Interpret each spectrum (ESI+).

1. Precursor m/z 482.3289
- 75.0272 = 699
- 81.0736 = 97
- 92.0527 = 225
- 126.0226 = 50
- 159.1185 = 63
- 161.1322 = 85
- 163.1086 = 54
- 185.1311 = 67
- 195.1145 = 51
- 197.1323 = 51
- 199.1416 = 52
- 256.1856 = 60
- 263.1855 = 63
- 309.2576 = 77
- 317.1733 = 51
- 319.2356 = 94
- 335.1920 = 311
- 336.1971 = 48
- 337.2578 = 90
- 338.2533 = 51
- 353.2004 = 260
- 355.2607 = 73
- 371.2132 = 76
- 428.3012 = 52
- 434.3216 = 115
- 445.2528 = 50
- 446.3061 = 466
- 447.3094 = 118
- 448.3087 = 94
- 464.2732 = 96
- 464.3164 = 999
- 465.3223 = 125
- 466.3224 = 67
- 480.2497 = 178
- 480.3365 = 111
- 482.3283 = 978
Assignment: [M+H]+ of C27H47NO4S; a weak lead is CSCCNC(=O)CCC(C)C1CCC2C3C(O)C(O)C4CC(O)CCC4(C)C3CCC12C or something close to it. Likely class: Steroids and steroid derivatives. Confidence 0.51. Eluted at 5.5 min.
Ranked candidates for C27H47NO4S [M+H]+: CSCCNC(=O)CCC(C)C1CCC2C3C(O)C(O)C4CC(O)CCC4(C)C3CCC12C: 38%; CSCCNC1CCC2(C)C(C1)CC(O)C1C2CC(O)C2(C)C(C(C)CCC(=O)O)CCC12: 15%; CSCCNC(=O)CCC(C)C1CCC2C3C(O)CC4CC(O)CCC4(C)C3CC(O)C12C: 3%; not listed: 44%

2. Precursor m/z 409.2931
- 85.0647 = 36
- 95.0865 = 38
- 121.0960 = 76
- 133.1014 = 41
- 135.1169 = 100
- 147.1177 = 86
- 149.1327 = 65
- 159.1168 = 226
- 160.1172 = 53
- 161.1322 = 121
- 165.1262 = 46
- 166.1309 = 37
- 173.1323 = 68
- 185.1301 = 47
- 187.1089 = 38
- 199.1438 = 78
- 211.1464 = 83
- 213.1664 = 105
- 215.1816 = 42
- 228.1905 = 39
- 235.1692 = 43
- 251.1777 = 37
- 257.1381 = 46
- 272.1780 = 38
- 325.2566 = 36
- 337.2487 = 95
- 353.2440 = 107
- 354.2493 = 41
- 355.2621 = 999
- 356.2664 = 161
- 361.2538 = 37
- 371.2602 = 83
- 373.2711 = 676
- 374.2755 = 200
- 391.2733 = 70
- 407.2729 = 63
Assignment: Likely Muricholic acid, CC(CCC(=O)O)C1CCC2C3C(O)C(O)C4CC(O)CCC4(C)C3CCC12C or a close isomer (C24H40O5, [M+H]+). Confidence 0.77. Eluted at 5.4 min.
Ranked candidates for C24H40O5 [M+H]+: Muricholic acid, CC(CCC(=O)O)C1CCC2C3C(O)C(O)C4CC(O)CCC4(C)C3CCC12C: 17%; 3alpha,11beta,12beta-Trihydroxy-5beta-cholan-24-oic Acid, CC(CCC(=O)O)C1CCC2C3CCC4CC(O)CCC4(C)C3C(O)C(O)C12C: 4%; 3beta,5alpha,6beta-Trihydroxycholan-24-oic Acid, CC(CCC(=O)O)C1CCC2C3CC(O)C4(O)CC(O)CCC4(C)C3CCC12C: 3%; not listed: 76%

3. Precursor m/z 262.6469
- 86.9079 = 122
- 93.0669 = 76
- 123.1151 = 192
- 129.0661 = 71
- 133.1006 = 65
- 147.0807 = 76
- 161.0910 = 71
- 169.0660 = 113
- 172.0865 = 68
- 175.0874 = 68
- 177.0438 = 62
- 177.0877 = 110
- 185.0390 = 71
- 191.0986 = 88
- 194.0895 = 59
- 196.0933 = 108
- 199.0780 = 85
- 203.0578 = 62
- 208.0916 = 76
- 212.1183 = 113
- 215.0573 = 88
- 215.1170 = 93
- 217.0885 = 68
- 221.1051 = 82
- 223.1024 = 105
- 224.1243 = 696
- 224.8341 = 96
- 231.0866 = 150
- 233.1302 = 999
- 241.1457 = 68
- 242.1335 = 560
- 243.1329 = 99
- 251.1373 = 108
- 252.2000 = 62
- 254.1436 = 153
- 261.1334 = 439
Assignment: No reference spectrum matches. No confident formula. Eluted at 5.6 min.

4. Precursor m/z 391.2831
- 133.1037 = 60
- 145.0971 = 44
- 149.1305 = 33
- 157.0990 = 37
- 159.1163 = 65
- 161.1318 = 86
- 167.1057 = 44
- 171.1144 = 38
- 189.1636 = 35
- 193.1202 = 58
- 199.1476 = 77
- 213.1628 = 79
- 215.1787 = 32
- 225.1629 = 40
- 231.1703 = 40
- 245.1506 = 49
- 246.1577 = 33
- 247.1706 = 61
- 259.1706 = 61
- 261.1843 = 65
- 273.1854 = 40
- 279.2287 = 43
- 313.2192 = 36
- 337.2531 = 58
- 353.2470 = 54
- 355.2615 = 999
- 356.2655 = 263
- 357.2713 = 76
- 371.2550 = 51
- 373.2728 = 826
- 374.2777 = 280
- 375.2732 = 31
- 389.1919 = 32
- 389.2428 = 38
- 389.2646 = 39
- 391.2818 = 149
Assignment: [M+H-H2O]+ of C24H40O5; a weak lead is cholic acid, CC(CCC(=O)O)C1CCC2C3C(O)CC4CC(O)CCC4(C)C3CC(O)C12C or something close to it. Likely class: Steroids and steroid derivatives. Confidence 0.58. Eluted at 5.7 min.
Ranked candidates: 3beta-Hydroxy-11-oxo-5beta-cholan-24-oic Acid, CC(CCC(=O)O)C1CCC2C3CCC4CC(O)CCC4(C)C3C(=O)CC12C as [M+H]+: 6%; cholic acid, CC(CCC(=O)O)C1CCC2C3C(O)CC4CC(O)CCC4(C)C3CC(O)C12C as [M+H-H2O]+: 4%; 3a,7k-chenodeoxy-cholic-acid, CC(CCC(=O)O)C1CCC2C3C(=O)CC4CC(O)CCC4(C)C3CCC12C as [M+H]+: 4%; not listed: 86%

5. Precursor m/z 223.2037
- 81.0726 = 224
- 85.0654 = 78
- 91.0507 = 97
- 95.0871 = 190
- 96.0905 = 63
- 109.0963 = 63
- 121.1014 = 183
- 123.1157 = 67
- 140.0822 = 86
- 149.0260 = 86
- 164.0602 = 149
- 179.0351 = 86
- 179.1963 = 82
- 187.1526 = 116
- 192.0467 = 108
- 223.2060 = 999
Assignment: Best ion formula, uncertain: C15H27O+. This scan alone may not settle the call. Eluted at 5.6 min.

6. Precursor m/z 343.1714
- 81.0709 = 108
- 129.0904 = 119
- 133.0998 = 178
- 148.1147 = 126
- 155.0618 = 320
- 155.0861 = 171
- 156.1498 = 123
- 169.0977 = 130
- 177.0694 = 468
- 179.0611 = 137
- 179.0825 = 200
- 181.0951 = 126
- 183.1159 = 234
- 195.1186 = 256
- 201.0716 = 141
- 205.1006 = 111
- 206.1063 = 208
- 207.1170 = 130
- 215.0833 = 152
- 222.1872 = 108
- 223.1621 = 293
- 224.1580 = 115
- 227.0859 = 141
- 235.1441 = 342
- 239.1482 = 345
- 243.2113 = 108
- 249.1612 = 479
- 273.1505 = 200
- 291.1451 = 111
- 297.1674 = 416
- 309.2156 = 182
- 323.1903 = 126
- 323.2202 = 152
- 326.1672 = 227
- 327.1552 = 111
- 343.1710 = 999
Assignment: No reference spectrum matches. No confident formula. Neutral losses: CH2O2 to 297.1674. By mass alone: 155.0861 C12H11+. Eluted at 5.5 min.

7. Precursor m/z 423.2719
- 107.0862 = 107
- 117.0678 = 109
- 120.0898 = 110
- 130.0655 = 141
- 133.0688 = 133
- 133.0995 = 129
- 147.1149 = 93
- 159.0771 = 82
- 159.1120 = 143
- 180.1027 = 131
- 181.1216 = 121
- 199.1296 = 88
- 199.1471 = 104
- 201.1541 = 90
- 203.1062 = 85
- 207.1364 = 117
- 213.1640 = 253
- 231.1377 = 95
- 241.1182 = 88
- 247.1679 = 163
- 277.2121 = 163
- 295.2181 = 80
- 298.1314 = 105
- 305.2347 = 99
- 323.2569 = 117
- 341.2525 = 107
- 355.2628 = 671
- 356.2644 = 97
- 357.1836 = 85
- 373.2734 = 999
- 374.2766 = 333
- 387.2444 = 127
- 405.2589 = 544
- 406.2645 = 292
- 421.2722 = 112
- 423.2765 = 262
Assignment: Best ion formula, uncertain: C24H39O6+. Eluted at 5.5 min.

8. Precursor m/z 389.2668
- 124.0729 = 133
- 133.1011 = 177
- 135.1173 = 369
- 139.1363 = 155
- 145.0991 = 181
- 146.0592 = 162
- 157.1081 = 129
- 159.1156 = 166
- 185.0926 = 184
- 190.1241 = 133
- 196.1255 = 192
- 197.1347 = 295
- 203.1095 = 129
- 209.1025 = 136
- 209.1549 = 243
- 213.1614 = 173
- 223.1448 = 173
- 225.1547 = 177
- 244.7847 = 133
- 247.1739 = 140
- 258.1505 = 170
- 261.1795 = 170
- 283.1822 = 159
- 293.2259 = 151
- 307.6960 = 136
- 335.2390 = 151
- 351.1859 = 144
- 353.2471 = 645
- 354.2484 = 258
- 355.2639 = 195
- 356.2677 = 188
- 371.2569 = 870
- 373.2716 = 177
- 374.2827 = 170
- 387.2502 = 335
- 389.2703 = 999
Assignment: Composition C24H37O4+; not identified further. Eluted at 5.5 min.

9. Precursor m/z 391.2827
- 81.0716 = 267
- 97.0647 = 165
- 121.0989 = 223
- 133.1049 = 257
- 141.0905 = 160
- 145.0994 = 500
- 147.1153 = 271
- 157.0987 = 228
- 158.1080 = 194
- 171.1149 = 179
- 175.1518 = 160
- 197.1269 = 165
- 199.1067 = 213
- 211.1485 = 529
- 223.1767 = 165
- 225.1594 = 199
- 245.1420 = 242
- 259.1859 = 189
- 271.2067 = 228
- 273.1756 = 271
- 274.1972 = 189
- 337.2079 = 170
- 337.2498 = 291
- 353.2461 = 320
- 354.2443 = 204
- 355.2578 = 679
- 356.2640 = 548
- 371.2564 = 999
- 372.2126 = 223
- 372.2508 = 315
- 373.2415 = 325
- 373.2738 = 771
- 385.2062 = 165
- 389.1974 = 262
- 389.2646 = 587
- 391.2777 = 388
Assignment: Composition C24H39O4+; not identified further. Eluted at 5.4 min.

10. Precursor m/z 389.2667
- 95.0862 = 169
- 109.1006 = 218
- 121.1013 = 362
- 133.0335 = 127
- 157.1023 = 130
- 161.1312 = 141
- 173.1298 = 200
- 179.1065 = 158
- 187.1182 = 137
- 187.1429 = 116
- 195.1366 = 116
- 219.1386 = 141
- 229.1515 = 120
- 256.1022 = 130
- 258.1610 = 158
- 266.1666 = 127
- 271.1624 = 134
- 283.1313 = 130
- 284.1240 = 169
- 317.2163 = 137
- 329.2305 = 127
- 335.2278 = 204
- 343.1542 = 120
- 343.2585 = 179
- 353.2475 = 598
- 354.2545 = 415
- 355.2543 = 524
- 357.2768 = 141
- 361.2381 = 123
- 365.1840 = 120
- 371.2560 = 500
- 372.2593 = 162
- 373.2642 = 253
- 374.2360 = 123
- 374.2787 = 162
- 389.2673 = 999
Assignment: Composition C24H37O4+; not identified further. Possibly formed in the source. Eluted at 5.5 min.

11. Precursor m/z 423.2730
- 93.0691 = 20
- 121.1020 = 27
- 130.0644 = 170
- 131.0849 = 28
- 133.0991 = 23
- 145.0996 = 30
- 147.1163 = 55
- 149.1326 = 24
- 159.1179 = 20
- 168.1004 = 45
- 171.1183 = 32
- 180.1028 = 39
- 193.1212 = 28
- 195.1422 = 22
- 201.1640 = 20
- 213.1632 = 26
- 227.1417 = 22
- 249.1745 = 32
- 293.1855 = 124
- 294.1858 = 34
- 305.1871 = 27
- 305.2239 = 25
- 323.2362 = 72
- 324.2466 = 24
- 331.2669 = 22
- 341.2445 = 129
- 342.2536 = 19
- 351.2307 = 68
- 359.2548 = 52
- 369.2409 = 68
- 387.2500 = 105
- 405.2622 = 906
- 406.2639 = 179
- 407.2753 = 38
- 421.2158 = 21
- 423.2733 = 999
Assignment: C24H39O6+; most likely C24H38O6 as [M+H]+. No structure assigned. Confidence 0.88. Eluted at 5.4 min.

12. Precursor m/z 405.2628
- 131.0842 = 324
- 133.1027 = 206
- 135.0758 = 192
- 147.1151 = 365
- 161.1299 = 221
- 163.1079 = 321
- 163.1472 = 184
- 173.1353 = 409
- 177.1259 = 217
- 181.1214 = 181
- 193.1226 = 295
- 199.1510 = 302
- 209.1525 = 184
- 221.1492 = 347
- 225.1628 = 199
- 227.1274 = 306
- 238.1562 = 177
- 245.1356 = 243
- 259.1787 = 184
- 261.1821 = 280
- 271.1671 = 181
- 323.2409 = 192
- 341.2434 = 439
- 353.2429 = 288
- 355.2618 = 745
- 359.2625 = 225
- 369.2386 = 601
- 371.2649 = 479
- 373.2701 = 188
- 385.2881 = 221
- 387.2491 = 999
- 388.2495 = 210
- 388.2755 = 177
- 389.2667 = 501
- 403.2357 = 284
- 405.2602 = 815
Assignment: Composition C24H37O5+; not identified further. Eluted at 5.5 min.

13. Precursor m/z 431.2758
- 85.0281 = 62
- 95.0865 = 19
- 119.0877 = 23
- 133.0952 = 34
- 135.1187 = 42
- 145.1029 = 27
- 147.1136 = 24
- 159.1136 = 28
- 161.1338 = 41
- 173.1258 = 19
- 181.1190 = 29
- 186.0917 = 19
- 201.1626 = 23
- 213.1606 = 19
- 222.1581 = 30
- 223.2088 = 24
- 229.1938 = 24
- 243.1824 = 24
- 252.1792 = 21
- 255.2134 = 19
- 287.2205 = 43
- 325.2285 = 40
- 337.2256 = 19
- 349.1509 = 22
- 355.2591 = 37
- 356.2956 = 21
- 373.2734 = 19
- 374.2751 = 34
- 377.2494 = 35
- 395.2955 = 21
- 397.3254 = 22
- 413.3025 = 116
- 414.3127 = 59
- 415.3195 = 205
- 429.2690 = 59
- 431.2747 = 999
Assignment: Best ion formula, uncertain: C24H40NaO5+. This scan alone may not settle the call. Eluted at 5.6 min.

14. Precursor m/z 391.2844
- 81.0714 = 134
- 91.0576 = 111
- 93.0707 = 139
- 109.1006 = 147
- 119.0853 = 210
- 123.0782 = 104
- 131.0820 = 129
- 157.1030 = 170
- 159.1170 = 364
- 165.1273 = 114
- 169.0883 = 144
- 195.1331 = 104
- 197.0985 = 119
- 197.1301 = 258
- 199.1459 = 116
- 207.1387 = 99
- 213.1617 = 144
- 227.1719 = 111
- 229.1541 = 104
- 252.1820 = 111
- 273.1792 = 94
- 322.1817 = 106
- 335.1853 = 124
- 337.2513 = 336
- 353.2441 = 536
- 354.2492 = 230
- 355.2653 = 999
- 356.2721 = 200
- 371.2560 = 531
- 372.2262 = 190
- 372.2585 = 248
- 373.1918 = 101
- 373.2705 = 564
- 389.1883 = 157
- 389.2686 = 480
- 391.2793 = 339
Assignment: Best ion formula, uncertain: C24H39O4+. Eluted at 5.4 min.

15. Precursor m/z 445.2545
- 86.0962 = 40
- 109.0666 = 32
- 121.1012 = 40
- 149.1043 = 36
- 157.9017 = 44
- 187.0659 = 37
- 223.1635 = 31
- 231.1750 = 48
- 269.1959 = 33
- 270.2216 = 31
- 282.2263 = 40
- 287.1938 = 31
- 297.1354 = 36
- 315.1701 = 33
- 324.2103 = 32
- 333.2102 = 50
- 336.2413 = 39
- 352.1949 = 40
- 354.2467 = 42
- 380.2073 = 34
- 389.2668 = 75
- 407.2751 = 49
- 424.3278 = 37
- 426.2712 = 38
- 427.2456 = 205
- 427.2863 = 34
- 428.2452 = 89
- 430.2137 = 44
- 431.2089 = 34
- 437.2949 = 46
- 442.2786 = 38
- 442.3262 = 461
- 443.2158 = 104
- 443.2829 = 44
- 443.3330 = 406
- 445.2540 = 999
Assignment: Best ion formula, uncertain: C24H38NaO6+. Eluted at 5.4 min.

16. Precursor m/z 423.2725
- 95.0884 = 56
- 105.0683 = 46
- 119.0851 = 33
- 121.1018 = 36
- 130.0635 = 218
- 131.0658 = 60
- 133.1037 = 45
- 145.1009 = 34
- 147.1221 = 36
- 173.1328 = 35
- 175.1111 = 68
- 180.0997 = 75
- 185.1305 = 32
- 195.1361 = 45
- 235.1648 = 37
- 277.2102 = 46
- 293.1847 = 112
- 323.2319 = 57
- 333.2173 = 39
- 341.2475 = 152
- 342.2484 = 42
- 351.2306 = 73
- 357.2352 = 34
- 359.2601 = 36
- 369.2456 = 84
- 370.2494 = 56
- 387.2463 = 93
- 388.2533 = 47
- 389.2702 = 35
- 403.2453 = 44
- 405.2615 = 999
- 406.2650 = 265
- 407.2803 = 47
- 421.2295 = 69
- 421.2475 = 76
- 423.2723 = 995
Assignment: Composition C24H39O6+; not identified further. This scan alone may not settle the call. Confidence 0.97. Eluted at 5.5 min.

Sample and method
Sample origin: Mus musculus
MS platform: maXis
Preparation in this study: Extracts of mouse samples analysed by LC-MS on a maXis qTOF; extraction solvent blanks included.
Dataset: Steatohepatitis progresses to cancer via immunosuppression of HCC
